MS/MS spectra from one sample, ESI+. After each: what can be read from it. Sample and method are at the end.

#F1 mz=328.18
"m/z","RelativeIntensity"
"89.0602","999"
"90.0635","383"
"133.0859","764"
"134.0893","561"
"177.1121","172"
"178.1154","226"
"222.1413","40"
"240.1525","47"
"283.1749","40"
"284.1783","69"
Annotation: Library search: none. Formula: undetermined. Fragments with one fitting formula: 133.0859 C6H13O3+, 89.0602 C4H9O2+. Often a marker: 133.0859 (polyethylene glycol unit), 89.0602 (polyethylene glycol unit); isomers are possible. tR 2.7 min.

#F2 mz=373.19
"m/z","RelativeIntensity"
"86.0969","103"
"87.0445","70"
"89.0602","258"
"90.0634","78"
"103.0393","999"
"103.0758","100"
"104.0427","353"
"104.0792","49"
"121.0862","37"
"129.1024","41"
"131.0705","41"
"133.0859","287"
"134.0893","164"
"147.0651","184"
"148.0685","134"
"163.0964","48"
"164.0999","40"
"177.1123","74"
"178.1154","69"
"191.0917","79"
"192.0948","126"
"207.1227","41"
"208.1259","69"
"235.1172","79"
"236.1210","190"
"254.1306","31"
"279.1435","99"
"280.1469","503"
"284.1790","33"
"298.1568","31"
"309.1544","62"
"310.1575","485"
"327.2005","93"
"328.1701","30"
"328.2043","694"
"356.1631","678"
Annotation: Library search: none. Formula: undetermined. Fragments with one fitting formula: 133.0859 C6H13O3+, 103.0758 C5H11O2+, 103.0393 C4H7O3+, 89.0602 C4H9O2+, 87.0445 C4H7O2+, 86.0969 C5H12N+. Often a marker: 133.0859 (polyethylene glycol unit), 89.0602 (polyethylene glycol unit); isomers are possible. tR 2.8 min.

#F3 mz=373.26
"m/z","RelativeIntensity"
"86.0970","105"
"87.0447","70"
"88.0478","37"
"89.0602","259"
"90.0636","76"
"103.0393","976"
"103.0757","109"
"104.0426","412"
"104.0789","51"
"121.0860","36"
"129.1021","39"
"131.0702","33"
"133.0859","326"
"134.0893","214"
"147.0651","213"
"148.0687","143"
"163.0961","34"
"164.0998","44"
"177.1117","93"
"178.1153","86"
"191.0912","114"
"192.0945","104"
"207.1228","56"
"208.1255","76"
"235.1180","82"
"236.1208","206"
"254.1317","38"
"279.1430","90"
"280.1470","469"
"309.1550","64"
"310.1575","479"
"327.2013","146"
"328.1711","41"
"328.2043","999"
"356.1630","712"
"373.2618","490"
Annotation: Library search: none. Formula: undetermined. Fragments with one fitting formula: 133.0859 C6H13O3+, 103.0757 C5H11O2+, 103.0393 C4H7O3+, 89.0602 C4H9O2+, 87.0447 C4H7O2+, 86.0970 C5H12N+. Often a marker: 133.0859 (polyethylene glycol unit), 89.0602 (polyethylene glycol unit); isomers are possible. tR 2.8 min.

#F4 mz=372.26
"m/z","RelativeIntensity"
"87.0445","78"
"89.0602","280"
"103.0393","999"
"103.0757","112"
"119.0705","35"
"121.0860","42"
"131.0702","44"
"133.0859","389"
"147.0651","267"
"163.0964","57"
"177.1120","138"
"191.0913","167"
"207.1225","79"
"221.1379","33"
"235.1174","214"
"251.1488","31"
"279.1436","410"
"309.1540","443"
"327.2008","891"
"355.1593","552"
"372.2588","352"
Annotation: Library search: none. Formula: undetermined. Fragments with one fitting formula: 133.0859 C6H13O3+, 103.0757 C5H11O2+, 103.0393 C4H7O3+, 89.0602 C4H9O2+, 87.0445 C4H7O2+. Often a marker: 133.0859 (polyethylene glycol unit), 89.0602 (polyethylene glycol unit); isomers are possible. tR 2.8 min.

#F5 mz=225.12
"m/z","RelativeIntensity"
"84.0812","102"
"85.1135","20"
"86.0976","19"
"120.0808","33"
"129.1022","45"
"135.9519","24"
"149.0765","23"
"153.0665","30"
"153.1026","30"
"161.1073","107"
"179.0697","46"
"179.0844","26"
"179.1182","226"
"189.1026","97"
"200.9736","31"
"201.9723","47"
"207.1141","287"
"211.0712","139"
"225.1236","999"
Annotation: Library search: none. Formula: undetermined. Fragments with one fitting formula: 129.1022 C6H13N2O+, 84.0812 C5H10N+. Often a marker: 84.0812 (lysine or pipecolate immonium); isomers are possible. tR 2.8 min.

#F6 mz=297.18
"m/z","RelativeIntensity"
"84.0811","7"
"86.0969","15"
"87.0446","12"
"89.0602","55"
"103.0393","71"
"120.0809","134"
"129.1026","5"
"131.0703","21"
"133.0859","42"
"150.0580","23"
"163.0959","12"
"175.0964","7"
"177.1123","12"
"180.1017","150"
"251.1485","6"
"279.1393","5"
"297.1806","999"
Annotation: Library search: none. Formula: undetermined. Fragments with one fitting formula: 133.0859 C6H13O3+, 131.0703 C6H11O3+, 120.0809 C8H10N+, 103.0393 C4H7O3+, 89.0602 C4H9O2+, 87.0446 C4H7O2+, 86.0969 C5H12N+, 84.0811 C5H10N+. Often a marker: 133.0859 (polyethylene glycol unit), 120.0809 (phenylalanine immonium), 89.0602 (polyethylene glycol unit); isomers are possible. tR 2.8 min.

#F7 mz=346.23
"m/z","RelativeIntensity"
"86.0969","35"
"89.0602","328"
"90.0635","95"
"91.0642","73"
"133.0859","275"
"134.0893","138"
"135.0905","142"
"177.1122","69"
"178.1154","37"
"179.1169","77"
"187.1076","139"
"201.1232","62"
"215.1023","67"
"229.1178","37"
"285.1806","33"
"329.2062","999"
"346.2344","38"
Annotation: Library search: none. Formula: undetermined. Fragments with one fitting formula: 133.0859 C6H13O3+, 89.0602 C4H9O2+. Often a marker: 133.0859 (polyethylene glycol unit), 89.0602 (polyethylene glycol unit); isomers are possible. tR 2.7 min.

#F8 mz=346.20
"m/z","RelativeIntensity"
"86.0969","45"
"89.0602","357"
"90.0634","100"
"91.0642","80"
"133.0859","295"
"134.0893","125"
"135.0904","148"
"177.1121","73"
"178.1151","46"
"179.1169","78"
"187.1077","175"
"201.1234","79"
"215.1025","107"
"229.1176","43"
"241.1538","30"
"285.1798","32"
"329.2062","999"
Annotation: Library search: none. Formula: undetermined. Fragments with one fitting formula: 133.0859 C6H13O3+, 89.0602 C4H9O2+. Often a marker: 133.0859 (polyethylene glycol unit), 89.0602 (polyethylene glycol unit); isomers are possible. tR 2.7 min.

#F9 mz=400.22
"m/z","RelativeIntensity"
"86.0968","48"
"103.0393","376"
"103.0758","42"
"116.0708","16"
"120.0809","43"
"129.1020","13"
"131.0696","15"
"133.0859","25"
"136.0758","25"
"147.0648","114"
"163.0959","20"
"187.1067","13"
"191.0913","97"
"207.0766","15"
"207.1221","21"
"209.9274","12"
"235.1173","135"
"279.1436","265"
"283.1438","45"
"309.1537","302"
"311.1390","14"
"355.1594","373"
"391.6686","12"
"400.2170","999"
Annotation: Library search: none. Formula: undetermined. Fragments with one fitting formula: 136.0758 C8H10NO+, 133.0859 C6H13O3+, 120.0809 C8H10N+, 103.0758 C5H11O2+, 103.0393 C4H7O3+, 86.0968 C5H12N+. tR 2.8 min.

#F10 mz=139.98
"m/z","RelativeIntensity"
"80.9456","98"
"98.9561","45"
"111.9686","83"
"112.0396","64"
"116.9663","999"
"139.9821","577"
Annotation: Likely inorganic or metal-containing ion. (p = 0.80). tR 2.7 min.

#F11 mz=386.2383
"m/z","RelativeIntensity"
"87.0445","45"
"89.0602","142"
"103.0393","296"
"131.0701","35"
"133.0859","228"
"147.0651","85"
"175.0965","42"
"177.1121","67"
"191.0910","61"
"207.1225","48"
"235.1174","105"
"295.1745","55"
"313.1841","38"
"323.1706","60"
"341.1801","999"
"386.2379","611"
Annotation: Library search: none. Formula: undetermined. Fragments with one fitting formula: 133.0859 C6H13O3+, 103.0393 C4H7O3+, 89.0602 C4H9O2+. Often a marker: 133.0859 (polyethylene glycol unit); isomers are possible. tR 2.8 min.

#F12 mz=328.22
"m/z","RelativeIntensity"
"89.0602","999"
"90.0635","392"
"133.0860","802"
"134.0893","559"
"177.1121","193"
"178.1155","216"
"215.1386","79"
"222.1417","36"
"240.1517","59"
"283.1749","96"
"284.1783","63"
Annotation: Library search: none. Formula: undetermined. Fragments with one fitting formula: 133.0860 C6H13O3+, 89.0602 C4H9O2+. Often a marker: 133.0860 (polyethylene glycol unit), 89.0602 (polyethylene glycol unit); isomers are possible. tR 2.8 min.

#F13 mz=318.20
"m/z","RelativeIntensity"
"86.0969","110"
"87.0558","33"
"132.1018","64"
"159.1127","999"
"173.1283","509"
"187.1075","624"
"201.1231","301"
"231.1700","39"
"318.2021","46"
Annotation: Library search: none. Formula: undetermined. Fragments with one fitting formula: 132.1018 C6H14NO2+, 86.0969 C5H12N+. tR 2.8 min.

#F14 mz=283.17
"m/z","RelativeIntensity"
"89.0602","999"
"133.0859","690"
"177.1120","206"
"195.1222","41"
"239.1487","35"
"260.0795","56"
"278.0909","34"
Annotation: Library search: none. Formula: undetermined. Fragments with one fitting formula: 133.0859 C6H13O3+, 89.0602 C4H9O2+. Often a marker: 133.0859 (polyethylene glycol unit), 89.0602 (polyethylene glycol unit); isomers are possible. tR 2.8 min.

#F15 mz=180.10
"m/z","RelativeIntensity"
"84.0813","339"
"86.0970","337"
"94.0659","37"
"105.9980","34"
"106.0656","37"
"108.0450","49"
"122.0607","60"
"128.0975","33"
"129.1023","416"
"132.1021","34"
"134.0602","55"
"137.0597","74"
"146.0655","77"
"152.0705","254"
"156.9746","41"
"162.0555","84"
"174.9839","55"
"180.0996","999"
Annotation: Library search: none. Formula: undetermined. Fragments with one fitting formula: 132.1021 C6H14NO2+, 129.1023 C6H13N2O+, 122.0607 C7H8NO+, 108.0450 C6H6NO+, 106.0656 C7H8N+, 86.0970 C5H12N+, 84.0813 C5H10N+. Often a marker: 86.0970 (leucine or isoleucine immonium), 84.0813 (lysine or pipecolate immonium); isomers are possible. tR 2.8 min.

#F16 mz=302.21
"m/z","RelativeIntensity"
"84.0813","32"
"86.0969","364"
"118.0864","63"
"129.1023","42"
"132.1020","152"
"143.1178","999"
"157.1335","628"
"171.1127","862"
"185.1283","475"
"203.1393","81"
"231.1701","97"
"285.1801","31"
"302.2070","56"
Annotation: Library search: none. Formula: undetermined. Fragments with one fitting formula: 132.1020 C6H14NO2+, 118.0864 C5H12NO2+, 86.0969 C5H12N+. Often a marker: 86.0969 (leucine or isoleucine immonium); isomers are possible. tR 2.8 min.

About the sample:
Organism or sample type: Homo sapiens
Instrument: Q Exactive
Material: feces
Method: Q Exactive
Title: AMG SeedGrant
